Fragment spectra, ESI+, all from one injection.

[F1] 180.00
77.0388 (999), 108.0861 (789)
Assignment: Likely inorganic or metal-containing ion. A better scan would help confirm this. Elutes at 13.7 min.

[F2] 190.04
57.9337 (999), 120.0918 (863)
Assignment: Likely inorganic or metal-containing ion. A better scan would help confirm this. Elutes at 13.1 min.

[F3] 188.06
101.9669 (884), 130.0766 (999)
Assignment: Likely inorganic or metal-containing ion. A better scan would help confirm this. Elutes at 13.1 min.

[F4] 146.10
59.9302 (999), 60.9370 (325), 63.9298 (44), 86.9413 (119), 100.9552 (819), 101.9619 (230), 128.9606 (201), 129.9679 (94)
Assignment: Likely inorganic or metal-containing ion. Elutes at 13.4 min.

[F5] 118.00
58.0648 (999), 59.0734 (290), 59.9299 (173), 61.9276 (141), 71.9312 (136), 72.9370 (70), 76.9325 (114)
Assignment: Likely inorganic or metal-containing ion. A better scan would help confirm this. Elutes at 13.3 min.

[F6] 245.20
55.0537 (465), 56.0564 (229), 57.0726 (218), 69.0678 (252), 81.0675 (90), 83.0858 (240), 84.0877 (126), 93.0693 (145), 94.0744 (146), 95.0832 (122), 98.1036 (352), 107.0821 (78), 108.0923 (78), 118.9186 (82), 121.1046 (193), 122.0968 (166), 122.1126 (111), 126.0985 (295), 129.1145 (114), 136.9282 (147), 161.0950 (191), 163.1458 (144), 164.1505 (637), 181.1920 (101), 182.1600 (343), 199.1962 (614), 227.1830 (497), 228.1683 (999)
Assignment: Likely inorganic or metal-containing ion. A better scan would help confirm this. The spectrum may be mixed. Elutes at 13.6 min.

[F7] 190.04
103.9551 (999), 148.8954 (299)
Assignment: Likely inorganic or metal-containing ion. A better scan would help confirm this. Elutes at 13.2 min.

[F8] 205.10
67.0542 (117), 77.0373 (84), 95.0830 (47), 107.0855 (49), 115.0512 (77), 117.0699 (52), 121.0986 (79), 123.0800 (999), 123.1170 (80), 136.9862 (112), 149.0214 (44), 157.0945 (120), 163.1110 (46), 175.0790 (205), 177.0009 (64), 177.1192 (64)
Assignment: By mass alone: 123.1170 C9H15+, 117.0699 C9H9+, 67.0542 C5H7+. No formula scored well. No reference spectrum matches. Elutes at 13.5 min.

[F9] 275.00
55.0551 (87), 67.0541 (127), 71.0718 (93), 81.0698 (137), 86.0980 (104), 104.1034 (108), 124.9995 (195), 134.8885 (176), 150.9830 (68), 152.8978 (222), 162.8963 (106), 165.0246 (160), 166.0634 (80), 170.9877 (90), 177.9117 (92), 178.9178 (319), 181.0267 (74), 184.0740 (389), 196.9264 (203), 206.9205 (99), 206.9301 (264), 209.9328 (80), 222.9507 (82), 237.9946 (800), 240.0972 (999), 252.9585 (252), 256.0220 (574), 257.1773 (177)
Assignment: By mass alone: 67.0541 C5H7+. No formula scored well. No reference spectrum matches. Elutes at 13.7 min.

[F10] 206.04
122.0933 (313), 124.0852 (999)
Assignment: Likely inorganic or metal-containing ion. A better scan would help confirm this. Elutes at 13.5 min.

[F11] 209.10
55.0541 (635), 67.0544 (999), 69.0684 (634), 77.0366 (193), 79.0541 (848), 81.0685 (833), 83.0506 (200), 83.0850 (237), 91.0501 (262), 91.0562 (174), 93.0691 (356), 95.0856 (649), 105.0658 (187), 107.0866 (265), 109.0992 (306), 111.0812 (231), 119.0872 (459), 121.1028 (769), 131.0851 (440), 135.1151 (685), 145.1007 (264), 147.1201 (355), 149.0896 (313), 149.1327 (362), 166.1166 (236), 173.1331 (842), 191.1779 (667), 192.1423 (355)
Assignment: Likely inorganic or metal-containing ion. A better scan would help confirm this. Elutes at 13.6 min.

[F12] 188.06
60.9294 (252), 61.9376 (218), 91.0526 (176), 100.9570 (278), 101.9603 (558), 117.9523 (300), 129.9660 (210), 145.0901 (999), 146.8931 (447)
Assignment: Likely inorganic or metal-containing ion. A better scan would help confirm this. Elutes at 13.6 min.

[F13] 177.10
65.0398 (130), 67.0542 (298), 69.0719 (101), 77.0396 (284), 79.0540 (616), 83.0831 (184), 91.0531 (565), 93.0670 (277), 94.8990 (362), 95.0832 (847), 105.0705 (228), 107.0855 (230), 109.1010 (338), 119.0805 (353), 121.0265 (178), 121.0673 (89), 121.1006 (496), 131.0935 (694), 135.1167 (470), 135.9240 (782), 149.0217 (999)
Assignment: By mass alone: 109.1010 C8H13+, 107.0855 C8H11+, 79.0540 C6H7+, 67.0542 C5H7+. No formula scored well. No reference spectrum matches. Elutes at 13.3 min.

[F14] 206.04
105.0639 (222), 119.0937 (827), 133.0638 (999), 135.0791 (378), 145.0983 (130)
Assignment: Likely siloxane background ion. A better scan would help confirm this. Elutes at 13.1 min.

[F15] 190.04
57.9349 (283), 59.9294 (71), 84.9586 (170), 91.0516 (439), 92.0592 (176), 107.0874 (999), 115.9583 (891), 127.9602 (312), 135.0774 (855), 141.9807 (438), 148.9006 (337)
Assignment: Likely inorganic or metal-containing ion. A better scan would help confirm this. Elutes at 13.1 min.

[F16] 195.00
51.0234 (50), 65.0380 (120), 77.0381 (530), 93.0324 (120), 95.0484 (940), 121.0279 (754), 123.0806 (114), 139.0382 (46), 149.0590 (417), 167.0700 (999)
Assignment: No formula scored well. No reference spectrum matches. Elutes at 13.2 min.

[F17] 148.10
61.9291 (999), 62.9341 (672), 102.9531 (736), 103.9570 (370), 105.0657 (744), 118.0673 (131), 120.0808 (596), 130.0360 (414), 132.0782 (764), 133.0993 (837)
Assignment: Likely inorganic or metal-containing ion. A better scan would help confirm this. Elutes at 13.4 min.

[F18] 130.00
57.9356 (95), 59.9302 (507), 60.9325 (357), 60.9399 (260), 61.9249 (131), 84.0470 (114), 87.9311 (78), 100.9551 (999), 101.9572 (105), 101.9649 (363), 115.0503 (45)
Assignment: Likely inorganic or metal-containing ion. Elutes at 13.3 min.

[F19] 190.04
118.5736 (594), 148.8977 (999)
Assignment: Likely inorganic or metal-containing ion. A better scan would help confirm this. Elutes at 13.6 min.

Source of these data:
Source: Mus musculus
MS platform: ABI Sciex 5600 TripleTOF
Sample: treatment: none (chow diet); material: serum; genotype: wild type; chromatography: Reversed phase; ACQUITY UPLC BEH C18 (100 x 2.1mm,1.7um)
Title: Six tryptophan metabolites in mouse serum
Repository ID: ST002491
